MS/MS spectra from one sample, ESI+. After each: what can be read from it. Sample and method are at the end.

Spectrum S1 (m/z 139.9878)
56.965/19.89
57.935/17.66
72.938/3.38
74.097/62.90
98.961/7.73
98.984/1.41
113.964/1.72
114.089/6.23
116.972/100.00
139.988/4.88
Reads as inorganic or metal-containing ion. RT = 7.2 min

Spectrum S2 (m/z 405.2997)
64.978/10.75
151.075/100.00 <C9H11O2+>
152.080/3.62
191.107/19.41 <C12H15O2+>
200.952/4.50
205.122/5.36 <C13H17O2+>
370.746/2.89
386.282/4.25
387.286/3.65
405.298/4.73 <precursor>
Likely 11'-Carboxy-gamma-chromanol, Cc1c(O)cc2c(c1C)OC(C)(CCCC(C)CCCC(C)CCC(=O)O)CC2 or a close isomer (C25H40O4, [M+H]+). Likely class: Prenol lipids. RT = 7.4 min.
Candidates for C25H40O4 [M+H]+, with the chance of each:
- 11'-Carboxy-gamma-chromanol, Cc1c(O)cc2c(c1C)OC(C)(CCCC(C)CCCC(C)CCC(=O)O)CC2 0.70
- something else 0.30

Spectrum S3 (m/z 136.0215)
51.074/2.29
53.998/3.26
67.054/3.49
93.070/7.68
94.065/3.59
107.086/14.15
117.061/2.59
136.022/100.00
No annotation. RT = 7.5 min

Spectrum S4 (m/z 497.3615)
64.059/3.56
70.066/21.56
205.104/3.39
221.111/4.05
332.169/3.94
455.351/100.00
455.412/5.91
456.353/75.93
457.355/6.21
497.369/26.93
Losses from the precursor: C2H2O to 455.351. Small ions: 70.066 C4H8N+. RT = 7.4 min

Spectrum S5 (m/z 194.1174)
58.066/17.66 <C3H8N+ (C8H8O2 lost)>
71.952/5.99
111.968/4.05
112.967/8.87
112.978/3.62
130.978/2.90
130.989/4.36
135.044/54.69 <C8H7O2+ (C3H9N lost)>
148.977/3.66
194.118/100.00 <precursor>
Ion C11H16NO2+, likely [M]+ of C11H16NO2; structure open. RT = 7.4 min.
Candidates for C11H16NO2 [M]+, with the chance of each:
- (4-carboxyphenyl)methyl-trimethylazanium, C[N+](C)(C)Cc1ccc(C(=O)O)cc1 0.53
- something else 0.47

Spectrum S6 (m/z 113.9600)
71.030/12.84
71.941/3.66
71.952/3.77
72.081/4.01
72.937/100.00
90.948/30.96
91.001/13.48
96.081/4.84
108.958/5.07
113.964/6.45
Reads as inorganic or metal-containing ion. A better scan would help confirm this. RT = 7.5 min

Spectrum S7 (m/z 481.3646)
99.134/3.52
141.120/3.06
191.105/3.95 <C10H16NaO2+>
329.247/13.88
381.278/5.19 <C24H38NaO2+ (C6H12O lost)>
439.320/39.53 <C27H44NaO3+ (C3H6 lost)>
440.323/25.81
463.371/3.52
481.368/100.00 <precursor>
Ion formula probably C30H50NaO3+. A better scan would help confirm this. RT = 7.4 min

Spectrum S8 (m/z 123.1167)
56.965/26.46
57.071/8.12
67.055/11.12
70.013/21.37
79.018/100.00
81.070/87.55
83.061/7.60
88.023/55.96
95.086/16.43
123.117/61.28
Ion formula probably C9H15+. Much of the strong signal is not assigned to this ion. RT = 7.5 min

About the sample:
Organism: Rattus norvegicus
MS platform: Q Exactive
Preparation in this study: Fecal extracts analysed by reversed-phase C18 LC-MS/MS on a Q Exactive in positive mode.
Setting: chronic disruption of rhythms
Material: feces
Treatment: prebiotic diet
Study: ONR Primary - Rat - fecal
Tags: ONR, Stool, metabolomics, sleep, GNPS
